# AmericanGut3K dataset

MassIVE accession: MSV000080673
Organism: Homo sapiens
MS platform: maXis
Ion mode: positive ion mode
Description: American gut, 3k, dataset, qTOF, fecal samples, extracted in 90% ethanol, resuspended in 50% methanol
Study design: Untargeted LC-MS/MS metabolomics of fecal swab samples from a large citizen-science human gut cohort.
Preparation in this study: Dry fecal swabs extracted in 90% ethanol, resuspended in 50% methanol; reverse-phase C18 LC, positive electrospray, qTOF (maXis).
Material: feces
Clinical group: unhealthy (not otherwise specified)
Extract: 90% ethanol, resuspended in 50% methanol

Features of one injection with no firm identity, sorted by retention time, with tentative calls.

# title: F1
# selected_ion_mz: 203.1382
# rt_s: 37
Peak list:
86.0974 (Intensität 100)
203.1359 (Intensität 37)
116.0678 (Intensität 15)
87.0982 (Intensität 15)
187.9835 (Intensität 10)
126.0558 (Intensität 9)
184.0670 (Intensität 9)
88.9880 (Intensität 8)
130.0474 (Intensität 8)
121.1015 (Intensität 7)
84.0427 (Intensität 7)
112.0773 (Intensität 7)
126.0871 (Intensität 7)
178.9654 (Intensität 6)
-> Composition C9H19N2O3+; not identified further. This scan alone may not settle the call.

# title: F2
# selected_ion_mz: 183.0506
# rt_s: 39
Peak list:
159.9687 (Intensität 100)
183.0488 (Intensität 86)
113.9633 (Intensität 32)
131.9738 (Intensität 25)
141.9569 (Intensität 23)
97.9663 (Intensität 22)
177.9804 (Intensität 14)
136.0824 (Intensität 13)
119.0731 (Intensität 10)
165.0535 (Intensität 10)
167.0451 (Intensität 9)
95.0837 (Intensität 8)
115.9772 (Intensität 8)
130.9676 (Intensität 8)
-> Reads as inorganic or metal-containing ion. Confidence 0.80.

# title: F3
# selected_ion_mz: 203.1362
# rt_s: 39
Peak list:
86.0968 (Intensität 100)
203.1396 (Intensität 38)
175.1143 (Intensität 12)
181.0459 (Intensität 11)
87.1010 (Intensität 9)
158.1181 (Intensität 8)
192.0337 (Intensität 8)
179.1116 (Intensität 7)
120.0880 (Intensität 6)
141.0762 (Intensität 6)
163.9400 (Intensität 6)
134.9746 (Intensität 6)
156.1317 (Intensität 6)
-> Not annotated.

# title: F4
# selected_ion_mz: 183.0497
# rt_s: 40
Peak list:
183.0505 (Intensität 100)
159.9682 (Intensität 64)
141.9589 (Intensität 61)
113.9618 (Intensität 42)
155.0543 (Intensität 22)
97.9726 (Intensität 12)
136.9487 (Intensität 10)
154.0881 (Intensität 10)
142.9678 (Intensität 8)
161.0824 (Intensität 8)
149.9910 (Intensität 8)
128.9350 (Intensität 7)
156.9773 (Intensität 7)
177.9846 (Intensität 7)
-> Reads as inorganic or metal-containing ion. Confidence 0.80.

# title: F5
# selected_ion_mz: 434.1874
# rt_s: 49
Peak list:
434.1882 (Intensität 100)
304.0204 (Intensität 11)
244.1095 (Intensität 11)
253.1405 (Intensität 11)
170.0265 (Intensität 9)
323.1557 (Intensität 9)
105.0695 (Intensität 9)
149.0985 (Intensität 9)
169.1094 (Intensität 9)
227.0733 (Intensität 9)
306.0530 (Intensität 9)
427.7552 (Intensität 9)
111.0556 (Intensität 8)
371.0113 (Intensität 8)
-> Ion formula probably C23H29N3NaO2S+. This scan alone may not settle the call. Confidence 0.71.
Peaks: m/z 434.1882 C23H29N3NaO2S+ precursor; m/z 170.0265 C7H8NO2S+; m/z 149.0985 C7H17OS+; m/z 111.0556 C5H7N2O+; m/z 105.0695 C8H9+

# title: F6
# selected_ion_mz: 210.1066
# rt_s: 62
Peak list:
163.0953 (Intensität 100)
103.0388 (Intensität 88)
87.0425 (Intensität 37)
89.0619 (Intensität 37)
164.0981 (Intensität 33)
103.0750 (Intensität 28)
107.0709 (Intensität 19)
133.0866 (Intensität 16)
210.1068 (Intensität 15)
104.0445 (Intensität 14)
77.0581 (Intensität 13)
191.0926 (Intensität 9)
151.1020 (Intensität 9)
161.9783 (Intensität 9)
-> Fragments with one fitting formula: 103.0388 C4H7O3+.

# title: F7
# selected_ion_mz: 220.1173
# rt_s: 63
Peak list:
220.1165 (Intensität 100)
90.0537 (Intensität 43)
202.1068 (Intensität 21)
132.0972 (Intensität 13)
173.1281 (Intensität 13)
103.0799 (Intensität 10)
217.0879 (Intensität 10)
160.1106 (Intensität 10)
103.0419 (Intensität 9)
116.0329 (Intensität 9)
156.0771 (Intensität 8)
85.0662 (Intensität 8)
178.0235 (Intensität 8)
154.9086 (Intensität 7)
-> Composition C9H18NO5+; not identified further. This scan alone may not settle the call.

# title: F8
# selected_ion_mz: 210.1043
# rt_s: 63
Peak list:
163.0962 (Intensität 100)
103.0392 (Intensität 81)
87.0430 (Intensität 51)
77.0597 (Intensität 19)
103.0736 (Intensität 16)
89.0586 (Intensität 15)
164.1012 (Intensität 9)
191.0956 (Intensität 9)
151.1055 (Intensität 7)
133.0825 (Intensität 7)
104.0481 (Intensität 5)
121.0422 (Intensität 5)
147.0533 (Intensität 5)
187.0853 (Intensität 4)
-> Unknown.

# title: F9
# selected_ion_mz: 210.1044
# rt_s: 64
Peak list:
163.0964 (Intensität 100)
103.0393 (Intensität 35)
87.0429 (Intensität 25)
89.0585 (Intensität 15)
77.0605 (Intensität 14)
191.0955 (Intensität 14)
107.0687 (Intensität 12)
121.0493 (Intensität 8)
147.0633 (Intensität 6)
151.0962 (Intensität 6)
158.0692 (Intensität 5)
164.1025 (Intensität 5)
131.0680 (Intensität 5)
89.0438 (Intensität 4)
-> No annotation.

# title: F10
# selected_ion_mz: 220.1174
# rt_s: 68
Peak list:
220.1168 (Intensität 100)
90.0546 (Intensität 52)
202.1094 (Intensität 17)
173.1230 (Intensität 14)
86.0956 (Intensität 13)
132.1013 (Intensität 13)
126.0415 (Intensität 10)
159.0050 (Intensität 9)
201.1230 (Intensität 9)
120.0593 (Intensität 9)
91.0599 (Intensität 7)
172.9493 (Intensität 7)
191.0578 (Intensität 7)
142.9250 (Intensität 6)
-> C9H18NO5+; most likely C9H17NO5 as [M+H]+. No structure assigned.

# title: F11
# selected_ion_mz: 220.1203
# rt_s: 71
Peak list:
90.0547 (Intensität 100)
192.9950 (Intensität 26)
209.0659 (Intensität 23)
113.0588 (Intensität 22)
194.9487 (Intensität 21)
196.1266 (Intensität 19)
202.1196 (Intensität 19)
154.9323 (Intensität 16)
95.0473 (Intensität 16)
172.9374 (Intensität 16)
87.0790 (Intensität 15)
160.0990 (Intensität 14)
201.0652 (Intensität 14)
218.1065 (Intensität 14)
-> Mass differences fit C2H4O2 to 160.0990.

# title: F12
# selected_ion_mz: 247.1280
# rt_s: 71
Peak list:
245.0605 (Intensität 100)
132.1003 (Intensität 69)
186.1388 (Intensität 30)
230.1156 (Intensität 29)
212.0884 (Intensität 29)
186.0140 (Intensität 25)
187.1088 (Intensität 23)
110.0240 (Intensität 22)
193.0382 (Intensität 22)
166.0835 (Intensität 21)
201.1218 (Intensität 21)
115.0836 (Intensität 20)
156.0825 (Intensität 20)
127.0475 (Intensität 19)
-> Composition C10H19N2O5+; not identified further. This scan alone may not settle the call.

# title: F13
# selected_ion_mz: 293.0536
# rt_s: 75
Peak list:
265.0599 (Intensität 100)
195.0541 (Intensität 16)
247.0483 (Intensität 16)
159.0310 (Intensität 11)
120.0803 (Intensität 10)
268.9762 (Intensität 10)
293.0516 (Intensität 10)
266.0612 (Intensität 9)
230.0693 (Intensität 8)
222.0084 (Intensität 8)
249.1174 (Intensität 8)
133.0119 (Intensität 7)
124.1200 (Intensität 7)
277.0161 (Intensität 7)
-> Ion formula probably C16H9N2O4+. This scan alone may not settle the call. Confidence 0.52.
Peaks: m/z 293.0516 C16H9N2O4+ precursor; m/z 265.0599 C15H9N2O3+; m/z 195.0541 C12H7N2O+; m/z 159.0310 C9H5NO2+•

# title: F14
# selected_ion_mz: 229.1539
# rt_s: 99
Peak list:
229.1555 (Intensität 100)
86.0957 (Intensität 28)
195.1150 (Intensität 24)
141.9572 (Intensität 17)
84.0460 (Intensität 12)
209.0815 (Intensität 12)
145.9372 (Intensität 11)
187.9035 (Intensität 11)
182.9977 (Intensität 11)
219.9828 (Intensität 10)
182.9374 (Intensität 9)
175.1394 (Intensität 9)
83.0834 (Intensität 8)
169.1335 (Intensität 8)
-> Composition C11H21N2O3+; not identified further. This scan alone may not settle the call.

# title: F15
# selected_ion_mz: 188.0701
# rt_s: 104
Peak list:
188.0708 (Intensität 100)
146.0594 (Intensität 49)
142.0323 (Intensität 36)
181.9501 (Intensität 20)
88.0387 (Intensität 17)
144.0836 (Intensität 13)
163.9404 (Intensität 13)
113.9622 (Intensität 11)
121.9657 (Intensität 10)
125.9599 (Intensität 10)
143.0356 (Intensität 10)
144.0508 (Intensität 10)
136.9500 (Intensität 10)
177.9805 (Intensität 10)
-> Composition C11H10NO2+; not identified further.

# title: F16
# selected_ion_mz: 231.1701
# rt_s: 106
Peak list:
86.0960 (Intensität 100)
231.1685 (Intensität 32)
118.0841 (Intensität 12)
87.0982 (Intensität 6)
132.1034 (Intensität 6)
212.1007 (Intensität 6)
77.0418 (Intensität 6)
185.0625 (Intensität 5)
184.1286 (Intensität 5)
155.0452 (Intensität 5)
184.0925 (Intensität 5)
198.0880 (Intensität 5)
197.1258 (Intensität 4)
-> C11H23N2O3+; most likely C11H22N2O3 as [M+H]+. No structure assigned. This scan alone may not settle the call. Confidence 0.93.
Structure candidates for C11H22N2O3 [M+H]+, most likely first: 30% CCCCNCC(=O)NC(C(=O)O)C(C)C; 11% Leucylvaline, CC(C)CC(N)C(=O)NC(C(=O)O)C(C)C; 6% H-Ile-Val-OH, CCC(C)C(N)C(=O)NC(C(=O)O)C(C)C; 4% Valylleucine, CC(C)CC(NC(=O)C(N)C(C)C)C(=O)O; 49% something else
Peaks: m/z 231.1685 C11H23N2O3+ precursor; m/z 86.0960 C5H12N+

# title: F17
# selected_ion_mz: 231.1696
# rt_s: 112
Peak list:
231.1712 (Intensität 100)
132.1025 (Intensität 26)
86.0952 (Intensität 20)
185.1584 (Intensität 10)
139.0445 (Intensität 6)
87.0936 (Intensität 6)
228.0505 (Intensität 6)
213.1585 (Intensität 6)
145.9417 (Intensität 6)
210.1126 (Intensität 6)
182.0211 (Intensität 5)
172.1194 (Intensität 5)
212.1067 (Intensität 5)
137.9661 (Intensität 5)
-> Ion formula probably C11H23N2O3+.

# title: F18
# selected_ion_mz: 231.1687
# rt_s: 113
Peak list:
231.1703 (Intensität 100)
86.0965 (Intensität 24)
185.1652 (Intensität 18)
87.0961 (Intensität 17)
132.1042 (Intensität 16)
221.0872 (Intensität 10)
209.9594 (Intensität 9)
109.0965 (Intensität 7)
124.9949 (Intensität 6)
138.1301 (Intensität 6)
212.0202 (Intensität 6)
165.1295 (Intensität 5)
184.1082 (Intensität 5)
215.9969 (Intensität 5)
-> Composition C11H23N2O3+; not identified further. This scan alone may not settle the call.

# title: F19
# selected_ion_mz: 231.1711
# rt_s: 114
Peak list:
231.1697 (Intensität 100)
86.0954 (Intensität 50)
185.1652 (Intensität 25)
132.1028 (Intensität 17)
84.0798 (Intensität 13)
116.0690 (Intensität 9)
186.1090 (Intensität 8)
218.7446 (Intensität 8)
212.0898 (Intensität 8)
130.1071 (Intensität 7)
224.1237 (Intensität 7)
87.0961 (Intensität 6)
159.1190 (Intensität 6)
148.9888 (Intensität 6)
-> C11H23N2O3+; most likely C11H22N2O3 as [M+H]+. No structure assigned.

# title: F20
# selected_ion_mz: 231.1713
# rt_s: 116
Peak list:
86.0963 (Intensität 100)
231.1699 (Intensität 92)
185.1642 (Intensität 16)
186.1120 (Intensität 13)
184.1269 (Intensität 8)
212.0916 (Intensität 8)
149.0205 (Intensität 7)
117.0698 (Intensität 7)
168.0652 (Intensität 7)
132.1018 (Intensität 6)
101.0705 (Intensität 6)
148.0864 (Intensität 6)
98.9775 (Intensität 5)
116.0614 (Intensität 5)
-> C11H23N2O3+; most likely C11H22N2O3 as [M+H]+. No structure assigned. Likely class: Carboxylic acids and derivatives. Confidence 0.85.
Peaks: m/z 231.1699 C11H23N2O3+ precursor; m/z 186.1120 C9H16NO3+; m/z 185.1642 C10H21N2O+; m/z 132.1018 C6H14NO2+; m/z 117.0698 C9H9+; m/z 101.0705 C4H9N2O+; m/z 86.0963 C5H12N+

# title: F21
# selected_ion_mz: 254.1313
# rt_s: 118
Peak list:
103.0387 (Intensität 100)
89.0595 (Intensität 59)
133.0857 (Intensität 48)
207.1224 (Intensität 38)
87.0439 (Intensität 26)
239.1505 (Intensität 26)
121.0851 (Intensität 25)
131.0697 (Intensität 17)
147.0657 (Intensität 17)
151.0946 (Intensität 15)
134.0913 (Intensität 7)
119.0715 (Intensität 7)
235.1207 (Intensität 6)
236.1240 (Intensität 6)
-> No annotation.

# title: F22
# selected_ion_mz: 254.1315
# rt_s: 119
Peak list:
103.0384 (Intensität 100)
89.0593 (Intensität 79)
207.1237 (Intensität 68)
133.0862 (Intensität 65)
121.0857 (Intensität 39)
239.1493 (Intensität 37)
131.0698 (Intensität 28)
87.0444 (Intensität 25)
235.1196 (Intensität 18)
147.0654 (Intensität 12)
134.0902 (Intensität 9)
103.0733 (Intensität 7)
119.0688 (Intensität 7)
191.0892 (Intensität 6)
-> No annotation.

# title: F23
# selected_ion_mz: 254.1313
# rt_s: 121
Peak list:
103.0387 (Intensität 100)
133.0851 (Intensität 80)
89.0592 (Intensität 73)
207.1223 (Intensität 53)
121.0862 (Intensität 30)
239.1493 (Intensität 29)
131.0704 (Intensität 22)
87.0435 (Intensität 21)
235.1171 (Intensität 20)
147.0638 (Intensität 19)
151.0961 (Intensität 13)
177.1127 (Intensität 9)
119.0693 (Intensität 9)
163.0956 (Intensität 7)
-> Unknown.

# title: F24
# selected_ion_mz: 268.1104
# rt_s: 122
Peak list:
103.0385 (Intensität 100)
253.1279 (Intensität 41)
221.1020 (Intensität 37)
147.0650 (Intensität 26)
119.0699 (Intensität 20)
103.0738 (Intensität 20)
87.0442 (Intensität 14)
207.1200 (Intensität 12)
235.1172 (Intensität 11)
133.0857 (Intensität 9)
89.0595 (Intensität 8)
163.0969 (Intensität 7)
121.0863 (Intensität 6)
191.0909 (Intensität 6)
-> Fragments with one fitting formula: 89.0595 C4H9O2+, 87.0442 C4H7O2+.

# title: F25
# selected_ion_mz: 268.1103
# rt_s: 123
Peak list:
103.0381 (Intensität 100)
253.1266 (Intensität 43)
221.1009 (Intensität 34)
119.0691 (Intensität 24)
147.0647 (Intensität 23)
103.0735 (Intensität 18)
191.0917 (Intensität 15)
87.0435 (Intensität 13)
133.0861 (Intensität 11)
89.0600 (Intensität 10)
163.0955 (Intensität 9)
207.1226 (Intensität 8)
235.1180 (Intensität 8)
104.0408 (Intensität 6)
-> Fragments with one fitting formula: 89.0600 C4H9O2+, 87.0435 C4H7O2+.

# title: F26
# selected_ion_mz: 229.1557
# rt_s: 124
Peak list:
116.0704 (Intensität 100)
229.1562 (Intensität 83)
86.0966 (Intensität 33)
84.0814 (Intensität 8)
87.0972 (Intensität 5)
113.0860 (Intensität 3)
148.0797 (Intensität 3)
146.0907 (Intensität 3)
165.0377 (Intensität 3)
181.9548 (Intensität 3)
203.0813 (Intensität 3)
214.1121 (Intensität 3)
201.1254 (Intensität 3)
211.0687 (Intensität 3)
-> Fragments with one fitting formula: 116.0704 C5H10NO2+, 86.0966 C5H12N+, 84.0814 C5H10N+. Ranked ion formulas (unconfirmed): C11H21N2O3+, score 0.17.

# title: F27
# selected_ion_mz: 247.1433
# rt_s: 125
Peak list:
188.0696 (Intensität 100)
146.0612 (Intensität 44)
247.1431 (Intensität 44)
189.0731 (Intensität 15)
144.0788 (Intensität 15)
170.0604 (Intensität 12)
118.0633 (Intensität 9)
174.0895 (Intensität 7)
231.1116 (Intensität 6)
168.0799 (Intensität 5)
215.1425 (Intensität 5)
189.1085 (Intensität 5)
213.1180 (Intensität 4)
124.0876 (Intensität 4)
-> Composition C14H19N2O2+; not identified further. Likely class: Carboxylic acids and derivatives. This scan alone may not settle the call. Confidence 0.97.
Peaks: m/z 247.1431 C14H19N2O2+ precursor; m/z 231.1116 C13H15N2O2+; m/z 188.0696 C11H10NO2+; m/z 170.0604 C11H8NO+; m/z 168.0799 C12H10N+

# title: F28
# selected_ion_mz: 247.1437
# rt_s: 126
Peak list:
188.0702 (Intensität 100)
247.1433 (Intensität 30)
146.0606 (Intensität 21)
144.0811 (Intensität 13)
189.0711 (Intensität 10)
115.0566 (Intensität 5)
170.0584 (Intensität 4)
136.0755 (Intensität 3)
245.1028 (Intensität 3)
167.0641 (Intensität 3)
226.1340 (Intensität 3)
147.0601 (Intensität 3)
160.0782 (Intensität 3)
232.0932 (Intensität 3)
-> Composition C14H19N2O2+; not identified further. This scan alone may not settle the call. Confidence 0.97.
Peaks: m/z 247.1433 C14H19N2O2+ precursor; m/z 188.0702 C11H10NO2+; m/z 146.0606 C9H8NO+; m/z 144.0811 C10H10N+

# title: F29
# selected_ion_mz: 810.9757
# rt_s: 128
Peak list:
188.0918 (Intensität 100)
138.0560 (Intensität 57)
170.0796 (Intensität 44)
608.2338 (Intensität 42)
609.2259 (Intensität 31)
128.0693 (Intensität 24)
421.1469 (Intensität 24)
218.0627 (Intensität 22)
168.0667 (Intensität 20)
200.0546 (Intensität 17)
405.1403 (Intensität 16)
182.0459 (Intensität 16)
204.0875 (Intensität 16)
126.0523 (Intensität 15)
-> Unassigned.
